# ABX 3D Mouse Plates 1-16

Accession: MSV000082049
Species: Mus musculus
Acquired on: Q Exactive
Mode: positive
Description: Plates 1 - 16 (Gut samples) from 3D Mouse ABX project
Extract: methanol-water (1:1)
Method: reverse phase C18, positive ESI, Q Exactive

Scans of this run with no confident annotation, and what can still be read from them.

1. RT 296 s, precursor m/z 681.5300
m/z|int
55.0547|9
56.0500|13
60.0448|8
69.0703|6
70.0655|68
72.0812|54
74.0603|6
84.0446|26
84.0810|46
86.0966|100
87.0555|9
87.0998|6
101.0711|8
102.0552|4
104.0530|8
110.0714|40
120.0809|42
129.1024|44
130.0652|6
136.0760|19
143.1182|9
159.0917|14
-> By mass alone: 159.0917 C10H11N2+, 143.1182 C7H15N2O+, 136.0760 C8H10NO+, 130.0652 C9H8N+, 129.1024 C6H13N2O+, 120.0809 C8H10N+, 110.0714 C5H8N3+, 101.0711 C4H9N2O+, 87.0555 C3H7N2O+, 86.0966 C5H12N+, 84.0810 C5H10N+, 84.0446 C4H6NO+, 74.0603 C3H8NO+, 72.0812 C4H10N+, 70.0655 C4H8N+, 69.0703 C5H9+, 60.0448 C2H6NO+, 56.0500 C3H6N+, 55.0547 C4H7+. Possible markers: 136.0760 (tyrosine immonium), 120.0809 (phenylalanine immonium), 110.0714 (histidine immonium).

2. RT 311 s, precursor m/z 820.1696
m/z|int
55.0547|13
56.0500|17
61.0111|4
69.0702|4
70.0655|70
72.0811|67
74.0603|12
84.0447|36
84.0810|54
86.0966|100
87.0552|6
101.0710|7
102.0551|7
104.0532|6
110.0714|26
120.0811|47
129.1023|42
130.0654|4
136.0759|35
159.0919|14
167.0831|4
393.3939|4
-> By mass alone: 159.0919 C10H11N2+, 136.0759 C8H10NO+, 120.0811 C8H10N+, 110.0714 C5H8N3+, 102.0551 C4H8NO2+, 101.0710 C4H9N2O+, 87.0552 C3H7N2O+, 86.0966 C5H12N+, 84.0810 C5H10N+, 84.0447 C4H6NO+, 74.0603 C3H8NO+, 72.0811 C4H10N+, 70.0655 C4H8N+, 56.0500 C3H6N+, 55.0547 C4H7+. Possible markers: 136.0759 (tyrosine immonium), 120.0811 (phenylalanine immonium), 110.0714 (histidine immonium).

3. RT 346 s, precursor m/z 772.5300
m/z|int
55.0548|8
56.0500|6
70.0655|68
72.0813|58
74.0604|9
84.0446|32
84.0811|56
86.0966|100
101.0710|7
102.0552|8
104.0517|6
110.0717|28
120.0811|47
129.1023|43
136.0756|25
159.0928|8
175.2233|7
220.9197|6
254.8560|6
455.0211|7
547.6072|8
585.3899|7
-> By mass alone: 120.0811 C8H10N+, 102.0552 C4H8NO2+, 101.0710 C4H9N2O+, 86.0966 C5H12N+, 84.0811 C5H10N+, 84.0446 C4H6NO+, 74.0604 C3H8NO+, 72.0813 C4H10N+, 70.0655 C4H8N+, 56.0500 C3H6N+, 55.0548 C4H7+. Possible markers: 120.0811 (phenylalanine immonium), 86.0966 (leucine or isoleucine immonium), 84.0811 (lysine or pipecolate immonium).
